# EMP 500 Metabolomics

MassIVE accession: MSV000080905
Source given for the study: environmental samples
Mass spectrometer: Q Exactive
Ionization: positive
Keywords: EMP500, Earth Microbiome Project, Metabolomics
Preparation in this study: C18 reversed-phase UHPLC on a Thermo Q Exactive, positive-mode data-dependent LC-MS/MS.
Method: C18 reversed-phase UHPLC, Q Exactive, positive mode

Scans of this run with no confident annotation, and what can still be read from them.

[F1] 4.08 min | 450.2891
69.070 [10] C5H9+
81.070 [17] C6H9+
83.049 [44] C5H7O+
93.070 [11] C7H9+
95.086 [23] C7H11+
101.060 [26] C5H9O2+
107.086 [12] C8H11+
115.076 [21] C6H11O2+
121.102 [11] C9H13+
125.096 [10] C8H13O+
140.068 [43]
151.112 [24] C10H15O+
275.202 [18]
307.226 [100]
Interpretation: Ion formula probably C18H44NO11+. Another ion of the same compound would help confirm this.

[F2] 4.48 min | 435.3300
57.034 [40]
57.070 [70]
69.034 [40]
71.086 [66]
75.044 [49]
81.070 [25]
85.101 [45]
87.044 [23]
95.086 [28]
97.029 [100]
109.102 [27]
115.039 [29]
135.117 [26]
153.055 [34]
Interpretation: Ranked ion formulas (unconfirmed): C23H47O7+ (97% of fragment height). By mass alone: 135.117 C10H15+, 115.039 C5H7O3+, 109.102 C8H13+, 95.086 C7H11+, 87.044 C4H7O2+, 85.101 C6H13+, 81.070 C6H9+, 75.044 C3H7O2+, 71.086 C5H11+, 57.070 C4H9+, 57.034 C3H5O+.

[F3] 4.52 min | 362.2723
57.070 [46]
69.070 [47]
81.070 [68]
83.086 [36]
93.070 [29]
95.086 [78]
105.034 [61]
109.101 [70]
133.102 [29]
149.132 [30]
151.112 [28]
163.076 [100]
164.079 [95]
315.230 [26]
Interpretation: By mass alone: 149.132 C11H17+, 133.102 C10H13+, 109.101 C8H13+, 95.086 C7H11+, 93.070 C7H9+, 83.086 C6H11+, 81.070 C6H9+, 69.070 C5H9+, 57.070 C4H9+.

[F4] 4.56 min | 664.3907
55.055 [9] C4H7+
69.034 [12] C4H5O+
83.049 [100] C5H7O+
89.060 [3]
101.060 [32] C5H9O2+
115.075 [17] C6H11O2+
169.086 [20] C9H13O3+
183.102 [29] C10H15O3+
187.096 [3]
201.112 [9] C10H17O4+
215.127 [2]
269.138 [2]
287.149 [3]
301.163 [3]
Interpretation: C32H58NO13+; most likely C32H54O13 as [M+NH4]+. No structure assigned.

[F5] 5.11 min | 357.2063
57.070 [17] C4H9+
67.055 [2] C5H7+
81.070 [8] C6H9+
93.070 [3] C7H9+
95.085 [8] C7H11+
97.101 [3] C7H13+
109.101 [3] C8H13+
121.101 [3] C9H13+
123.117 [2] C9H15+
147.117 [17] C11H15+
169.049 [3] C8H9O4+
321.275 [2]
343.188 [3]
357.205 [100] C22H29O4+ (precursor)
Interpretation: Ion formula probably C22H29O4+.

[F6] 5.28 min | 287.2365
53.955 [5]
57.071 [13] C4H9+
69.070 [11] C5H9+
71.086 [8] C5H11+
83.086 [13] C6H11+
95.086 [12] C7H11+
97.101 [10] C7H13+
123.117 [10] C9H15+
135.117 [18] C10H15+
135.937 [8]
287.237 [100] C20H31O+ (precursor)
Interpretation: C20H31O+; most likely C20H30O as [M+H]+. No structure assigned.
Possible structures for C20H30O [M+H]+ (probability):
  Kaurenal, C=C1CC23CCC4C(C)(C=O)CCCC4(C)C2CCC1C3 (5%)
  Ferruginol, CC(C)c1cc2c(cc1O)C1(C)CCCC(C)(C)C1CC2 (5%)
  none of these (90%)

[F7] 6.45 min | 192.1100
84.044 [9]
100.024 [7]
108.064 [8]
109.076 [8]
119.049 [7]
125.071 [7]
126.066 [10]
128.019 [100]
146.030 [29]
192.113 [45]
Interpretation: By mass alone: 109.076 C6H9N2+, 84.044 C4H6NO+.

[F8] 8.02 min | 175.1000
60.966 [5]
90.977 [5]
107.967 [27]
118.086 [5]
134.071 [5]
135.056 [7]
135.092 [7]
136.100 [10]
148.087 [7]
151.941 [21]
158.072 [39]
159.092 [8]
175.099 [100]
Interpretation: C9H11N4+; most likely C9H10N4 as [M+H]+. No structure assigned.

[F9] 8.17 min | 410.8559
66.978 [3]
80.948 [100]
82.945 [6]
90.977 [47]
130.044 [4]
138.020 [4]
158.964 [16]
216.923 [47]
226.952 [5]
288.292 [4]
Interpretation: Reads as inorganic or metal-containing ion.
